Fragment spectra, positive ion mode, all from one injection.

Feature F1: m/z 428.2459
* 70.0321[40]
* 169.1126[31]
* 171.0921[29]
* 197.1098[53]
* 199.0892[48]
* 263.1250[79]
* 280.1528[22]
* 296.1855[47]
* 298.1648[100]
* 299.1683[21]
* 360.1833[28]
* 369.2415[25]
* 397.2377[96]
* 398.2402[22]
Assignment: Precursor loses C5H8 to 360.1833. Low-mass fragments fit 171.0921 C11H11N2+. No confident formula. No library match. Eluted at 199 s.

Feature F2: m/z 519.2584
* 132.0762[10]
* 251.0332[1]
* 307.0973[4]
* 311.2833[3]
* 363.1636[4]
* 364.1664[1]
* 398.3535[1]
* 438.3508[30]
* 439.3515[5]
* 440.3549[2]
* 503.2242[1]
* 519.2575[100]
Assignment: Tentative composition C27H36N4NaO5+. This ion alone may not settle the call. Eluted at 345 s.

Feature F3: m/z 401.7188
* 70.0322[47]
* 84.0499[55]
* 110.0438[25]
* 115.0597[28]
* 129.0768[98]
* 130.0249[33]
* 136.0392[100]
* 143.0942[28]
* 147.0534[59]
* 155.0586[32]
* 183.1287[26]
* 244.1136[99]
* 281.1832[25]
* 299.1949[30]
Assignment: No confident formula. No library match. Eluted at 145 s.

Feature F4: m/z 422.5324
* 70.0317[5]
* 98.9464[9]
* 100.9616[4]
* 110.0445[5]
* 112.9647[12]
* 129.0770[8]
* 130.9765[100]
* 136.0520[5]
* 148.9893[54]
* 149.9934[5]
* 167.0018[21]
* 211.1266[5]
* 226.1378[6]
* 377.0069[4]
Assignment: Likely inorganic or metal-containing ion. Eluted at 247 s.

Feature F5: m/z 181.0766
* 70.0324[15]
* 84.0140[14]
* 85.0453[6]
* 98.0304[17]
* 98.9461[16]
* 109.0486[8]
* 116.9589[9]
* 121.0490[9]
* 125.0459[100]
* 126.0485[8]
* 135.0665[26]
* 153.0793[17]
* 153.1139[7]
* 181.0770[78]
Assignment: No confident formula. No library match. Eluted at 142 s.

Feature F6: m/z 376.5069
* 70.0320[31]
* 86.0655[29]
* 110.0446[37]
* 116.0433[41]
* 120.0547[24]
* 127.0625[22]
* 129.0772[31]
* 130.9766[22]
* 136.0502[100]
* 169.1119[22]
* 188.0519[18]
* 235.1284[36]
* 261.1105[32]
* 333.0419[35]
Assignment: Likely inorganic or metal-containing ion. This scan alone may not settle the call. Eluted at 92 s.

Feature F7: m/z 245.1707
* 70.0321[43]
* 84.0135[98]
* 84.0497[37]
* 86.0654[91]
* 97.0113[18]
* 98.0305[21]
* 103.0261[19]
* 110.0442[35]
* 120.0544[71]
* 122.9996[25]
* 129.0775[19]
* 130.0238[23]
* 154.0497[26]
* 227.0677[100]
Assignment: No confident formula. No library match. Eluted at 140 s.

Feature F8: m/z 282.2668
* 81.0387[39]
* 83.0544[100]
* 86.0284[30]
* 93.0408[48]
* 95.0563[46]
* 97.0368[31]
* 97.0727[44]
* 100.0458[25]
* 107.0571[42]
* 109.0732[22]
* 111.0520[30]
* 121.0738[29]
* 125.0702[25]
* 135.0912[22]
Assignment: No confident formula. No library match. Eluted at 360 s.

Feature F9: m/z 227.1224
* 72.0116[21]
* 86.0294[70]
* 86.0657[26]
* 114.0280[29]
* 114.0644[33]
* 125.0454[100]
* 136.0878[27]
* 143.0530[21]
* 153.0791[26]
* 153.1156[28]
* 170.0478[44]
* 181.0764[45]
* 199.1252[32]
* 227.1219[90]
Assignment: No confident formula. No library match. Eluted at 117 s.

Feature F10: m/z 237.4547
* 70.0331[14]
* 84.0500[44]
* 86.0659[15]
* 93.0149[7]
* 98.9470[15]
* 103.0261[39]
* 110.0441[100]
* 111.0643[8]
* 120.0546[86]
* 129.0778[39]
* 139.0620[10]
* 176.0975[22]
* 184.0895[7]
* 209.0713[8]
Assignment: No confident formula. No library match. Eluted at 155 s.

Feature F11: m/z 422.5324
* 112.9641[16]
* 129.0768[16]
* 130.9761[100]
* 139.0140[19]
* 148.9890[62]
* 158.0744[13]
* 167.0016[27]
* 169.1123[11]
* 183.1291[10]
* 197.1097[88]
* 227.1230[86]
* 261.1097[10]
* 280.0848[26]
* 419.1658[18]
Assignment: Likely inorganic or metal-containing ion. This scan alone may not settle the call. Eluted at 104 s.

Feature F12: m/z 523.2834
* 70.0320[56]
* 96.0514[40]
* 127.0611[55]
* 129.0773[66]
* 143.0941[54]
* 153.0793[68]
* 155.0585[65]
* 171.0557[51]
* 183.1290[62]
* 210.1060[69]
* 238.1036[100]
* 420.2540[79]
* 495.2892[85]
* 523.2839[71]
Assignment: No confident formula. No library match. Eluted at 143 s.

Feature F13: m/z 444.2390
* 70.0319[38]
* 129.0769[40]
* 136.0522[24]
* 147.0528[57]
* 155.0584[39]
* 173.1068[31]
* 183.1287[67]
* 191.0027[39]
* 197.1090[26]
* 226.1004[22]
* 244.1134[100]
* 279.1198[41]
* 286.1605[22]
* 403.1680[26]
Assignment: Low-mass fragments fit 173.1068 C11H13N2+. No confident formula. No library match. Eluted at 94 s.

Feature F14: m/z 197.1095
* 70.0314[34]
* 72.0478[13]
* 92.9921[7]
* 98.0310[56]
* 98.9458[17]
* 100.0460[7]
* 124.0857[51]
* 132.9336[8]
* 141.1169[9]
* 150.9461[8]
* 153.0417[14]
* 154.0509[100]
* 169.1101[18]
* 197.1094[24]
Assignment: No confident formula. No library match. Eluted at 234 s.

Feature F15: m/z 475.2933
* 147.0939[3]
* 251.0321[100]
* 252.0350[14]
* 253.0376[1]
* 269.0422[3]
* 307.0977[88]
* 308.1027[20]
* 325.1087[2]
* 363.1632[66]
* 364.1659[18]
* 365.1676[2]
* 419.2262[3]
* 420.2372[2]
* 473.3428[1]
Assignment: Tentative composition C26H35N8O+. This ion alone may not settle the call. Some main peaks are unassigned, so the spectrum may be mixed. Eluted at 344 s.

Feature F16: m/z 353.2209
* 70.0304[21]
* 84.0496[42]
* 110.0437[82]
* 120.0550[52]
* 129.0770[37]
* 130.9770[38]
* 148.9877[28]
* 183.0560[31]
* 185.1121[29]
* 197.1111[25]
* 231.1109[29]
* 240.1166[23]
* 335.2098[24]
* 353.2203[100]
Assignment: Precursor loses H2O to 335.2098. No confident formula. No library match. Eluted at 247 s.

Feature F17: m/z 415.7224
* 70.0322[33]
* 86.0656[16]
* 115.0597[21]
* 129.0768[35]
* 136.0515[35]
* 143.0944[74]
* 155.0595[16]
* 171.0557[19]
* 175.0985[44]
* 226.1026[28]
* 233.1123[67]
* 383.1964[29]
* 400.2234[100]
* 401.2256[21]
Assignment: No confident formula. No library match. Eluted at 144 s.

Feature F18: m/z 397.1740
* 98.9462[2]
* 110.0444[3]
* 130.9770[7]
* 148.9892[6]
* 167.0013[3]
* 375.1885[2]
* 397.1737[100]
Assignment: Tentative composition C20H26N2NaO5+. This scan alone may not settle the call. Eluted at 275 s.

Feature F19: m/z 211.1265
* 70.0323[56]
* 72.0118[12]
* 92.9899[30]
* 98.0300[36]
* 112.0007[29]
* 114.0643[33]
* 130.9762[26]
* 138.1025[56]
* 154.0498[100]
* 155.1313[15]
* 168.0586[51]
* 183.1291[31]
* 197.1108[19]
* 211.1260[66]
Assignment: No confident formula. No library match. Eluted at 99 s.

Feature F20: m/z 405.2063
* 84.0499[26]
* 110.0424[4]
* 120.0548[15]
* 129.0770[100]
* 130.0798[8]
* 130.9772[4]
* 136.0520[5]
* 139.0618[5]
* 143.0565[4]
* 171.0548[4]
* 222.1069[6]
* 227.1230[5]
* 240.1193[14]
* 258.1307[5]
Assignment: Likely magnesium adduct ion: MgC14H34N2O8Na+. Eluted at 124 s.

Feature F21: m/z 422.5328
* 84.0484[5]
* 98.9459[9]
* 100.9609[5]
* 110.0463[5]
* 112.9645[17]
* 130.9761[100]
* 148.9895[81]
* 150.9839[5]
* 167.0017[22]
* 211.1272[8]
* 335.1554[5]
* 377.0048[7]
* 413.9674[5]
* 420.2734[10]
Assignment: Likely inorganic or metal-containing ion. Eluted at 287 s.

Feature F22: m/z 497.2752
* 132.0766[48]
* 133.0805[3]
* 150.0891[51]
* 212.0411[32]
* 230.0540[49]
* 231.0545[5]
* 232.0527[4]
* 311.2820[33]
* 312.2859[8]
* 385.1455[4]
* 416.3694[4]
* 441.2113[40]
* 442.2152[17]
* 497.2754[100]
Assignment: Tentative composition C26H34N8NaO+. This scan alone may not settle the call. Eluted at 343 s.

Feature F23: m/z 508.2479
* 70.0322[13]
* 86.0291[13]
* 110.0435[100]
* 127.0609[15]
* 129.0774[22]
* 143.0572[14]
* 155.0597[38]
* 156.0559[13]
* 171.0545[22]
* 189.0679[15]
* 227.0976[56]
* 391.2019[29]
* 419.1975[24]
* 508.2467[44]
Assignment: Low-mass fragments fit 156.0559 C9H6N3+. No confident formula. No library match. Eluted at 128 s.

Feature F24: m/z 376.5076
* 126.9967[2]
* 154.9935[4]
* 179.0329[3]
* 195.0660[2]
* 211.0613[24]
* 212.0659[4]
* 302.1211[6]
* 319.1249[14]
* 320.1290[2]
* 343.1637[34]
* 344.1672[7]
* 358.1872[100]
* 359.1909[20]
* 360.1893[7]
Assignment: Likely inorganic or metal-containing ion. This scan alone may not settle the call. Eluted at 274 s.

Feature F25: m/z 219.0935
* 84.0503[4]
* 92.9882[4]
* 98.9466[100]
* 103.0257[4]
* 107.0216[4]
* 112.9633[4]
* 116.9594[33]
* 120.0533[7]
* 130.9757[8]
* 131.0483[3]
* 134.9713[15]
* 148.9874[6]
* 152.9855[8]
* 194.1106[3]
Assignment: Likely inorganic or metal-containing ion. Eluted at 108 s.

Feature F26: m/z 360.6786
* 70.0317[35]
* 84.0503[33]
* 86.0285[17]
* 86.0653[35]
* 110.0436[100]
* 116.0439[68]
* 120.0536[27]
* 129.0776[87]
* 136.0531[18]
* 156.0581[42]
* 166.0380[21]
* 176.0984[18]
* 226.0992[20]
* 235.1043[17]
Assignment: No confident formula. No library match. Eluted at 122 s.

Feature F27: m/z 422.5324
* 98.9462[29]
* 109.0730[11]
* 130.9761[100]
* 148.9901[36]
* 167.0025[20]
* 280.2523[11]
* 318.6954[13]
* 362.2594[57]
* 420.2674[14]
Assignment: Likely inorganic or metal-containing ion. This scan alone may not settle the call. Eluted at 324 s.

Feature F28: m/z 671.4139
* 120.0546[9]
* 126.0293[4] <C4H4N3O2+>
* 171.1285[4]
* 217.1165[12]
* 245.1135[13] <C10H17N2O5+>
* 263.1253[5] <C11H15N6O2+>
* 279.1578[11] <C14H21N3O3+•>
* 342.1718[5] <C21H20N5+>
* 360.1829[8] <C21H22N5O+>
* 376.2156[23] <C24H28N2O2+•>
* 377.2186[6]
* 473.2713[100] <C20H37N6O7+>
* 474.2748[32]
* 475.2787[5]
Assignment: Tentative composition C35H55N6O7+. This spectrum alone may not be enough to confirm it. Eluted at 204 s.

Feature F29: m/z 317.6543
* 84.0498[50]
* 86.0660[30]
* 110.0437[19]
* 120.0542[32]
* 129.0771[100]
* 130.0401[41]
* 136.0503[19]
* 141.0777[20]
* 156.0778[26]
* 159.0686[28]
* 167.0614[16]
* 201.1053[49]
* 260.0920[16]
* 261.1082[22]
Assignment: No confident formula. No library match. Eluted at 89 s.

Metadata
Organism: Staphylococcus sp.
Mass spectrometer: impact HD
Study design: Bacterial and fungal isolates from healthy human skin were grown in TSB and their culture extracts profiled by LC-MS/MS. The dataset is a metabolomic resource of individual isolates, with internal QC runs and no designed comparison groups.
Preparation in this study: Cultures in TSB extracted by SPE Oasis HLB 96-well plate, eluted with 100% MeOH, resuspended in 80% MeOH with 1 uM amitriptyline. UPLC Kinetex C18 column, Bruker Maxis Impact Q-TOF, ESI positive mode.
This injection: material: culture extract of skin isolate; medium: TSB; extract: SPE HLB, 100% MeOH elution; setting: human skin isolate
Project: Human Skin Microbiome Isolates
